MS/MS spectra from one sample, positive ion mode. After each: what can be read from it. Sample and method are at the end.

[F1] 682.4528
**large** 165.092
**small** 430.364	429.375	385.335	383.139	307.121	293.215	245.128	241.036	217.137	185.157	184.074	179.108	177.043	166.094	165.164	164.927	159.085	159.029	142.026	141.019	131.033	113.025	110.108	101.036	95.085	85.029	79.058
Low-mass fragments fit 113.025 C5H5O3+, 85.029 C4H5O2+. Retention time: 5.3 min.

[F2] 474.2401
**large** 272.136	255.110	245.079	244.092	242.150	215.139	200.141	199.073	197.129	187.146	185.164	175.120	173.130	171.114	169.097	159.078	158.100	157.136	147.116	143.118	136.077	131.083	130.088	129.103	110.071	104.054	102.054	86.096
Low-mass fragments fit 130.088 C6H12NO2+, 102.054 C4H8NO2+, 86.096 C5H12N+. Possible markers: 86.096 (leucine or isoleucine immonium). Retention time: 1.8 min.

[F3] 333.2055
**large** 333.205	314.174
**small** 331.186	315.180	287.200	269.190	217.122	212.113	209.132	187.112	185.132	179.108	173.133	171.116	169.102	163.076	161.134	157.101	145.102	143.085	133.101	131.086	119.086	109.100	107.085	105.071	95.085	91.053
Precursor loses CH2O2 + H2O to 269.190. Ion C20H29O4+, likely [M+H]+ of C20H28O4; structure open. Estimated probability 0.82. Retention time: 2.3 min.
Possible structures for C20H28O4 [M+H]+ (probability): CC(C)(O)c1ccc2c(c1)C(O)CC1C(C)(C(=O)O)CCCC21C, p=0.10 | not listed, p=0.90

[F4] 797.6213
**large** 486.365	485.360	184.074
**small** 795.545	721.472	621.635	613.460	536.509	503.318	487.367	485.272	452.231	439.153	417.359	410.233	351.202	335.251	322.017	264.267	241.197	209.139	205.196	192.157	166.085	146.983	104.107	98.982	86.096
Low-mass fragments fit 104.107 C5H14NO+, 86.096 C5H12N+. Retention time: 6.1 min.

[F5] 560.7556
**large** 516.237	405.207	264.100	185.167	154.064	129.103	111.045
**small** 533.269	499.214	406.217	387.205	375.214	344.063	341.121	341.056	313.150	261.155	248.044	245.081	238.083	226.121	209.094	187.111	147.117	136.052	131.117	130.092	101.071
Low-mass fragments fit 147.117 C11H15+, 101.071 C4H9N2O+. Retention time: 0.7 min.

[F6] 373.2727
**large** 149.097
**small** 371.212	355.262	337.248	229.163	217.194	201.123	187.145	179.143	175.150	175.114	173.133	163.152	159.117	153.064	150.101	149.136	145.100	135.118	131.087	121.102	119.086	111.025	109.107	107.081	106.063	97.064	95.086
Precursor loses H2O to 355.262. Ion formula probably C24H37O3+. Estimated probability 0.82. Retention time: 3.9 min.

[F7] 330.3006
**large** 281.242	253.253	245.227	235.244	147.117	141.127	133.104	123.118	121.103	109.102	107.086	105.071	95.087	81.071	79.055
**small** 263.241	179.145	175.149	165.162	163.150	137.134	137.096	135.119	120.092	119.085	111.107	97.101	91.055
Peaks explained: 141.127 C9H17O+, 123.118 C9H15+, 109.102 C8H13+, 95.087 C7H11+. Ion C19H40NO3+, likely [M+NH4]+ of C19H36O3; structure open. Estimated probability 0.90. Retention time: 6.0 min.

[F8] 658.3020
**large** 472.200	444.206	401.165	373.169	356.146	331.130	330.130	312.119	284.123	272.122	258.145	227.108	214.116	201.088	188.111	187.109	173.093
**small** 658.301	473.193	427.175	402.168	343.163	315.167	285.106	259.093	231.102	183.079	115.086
Low-mass fragments fit 115.086 C5H11N2O+. Formula candidates: C33H49NNaO9S+, score 0.10. Retention time: 0.9 min.

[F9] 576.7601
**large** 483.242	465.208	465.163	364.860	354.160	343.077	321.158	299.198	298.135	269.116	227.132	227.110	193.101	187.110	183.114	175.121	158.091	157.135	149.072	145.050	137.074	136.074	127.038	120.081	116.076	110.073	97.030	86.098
Low-mass fragments fit 157.135 C8H17N2O+, 97.030 C5H5O2+. Retention time: 1.0 min.

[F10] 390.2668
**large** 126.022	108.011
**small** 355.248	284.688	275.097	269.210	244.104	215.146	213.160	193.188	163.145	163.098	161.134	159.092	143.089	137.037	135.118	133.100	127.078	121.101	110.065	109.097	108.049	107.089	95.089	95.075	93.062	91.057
Peaks explained: 215.146 C12H23OS+, 126.022 C2H8NO3S+, 108.011 C2H6NO2S+. Probably FA 18:1 amide of taurine, C20H39NO4S, as [M+H]+. Estimated probability 0.76. Retention time: 3.7 min.

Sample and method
Organism or sample type: Mus musculus
Instrument: impact
This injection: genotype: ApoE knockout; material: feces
Title: ApoE-Knockout Mice Hypoxia Antibiotics
MassIVE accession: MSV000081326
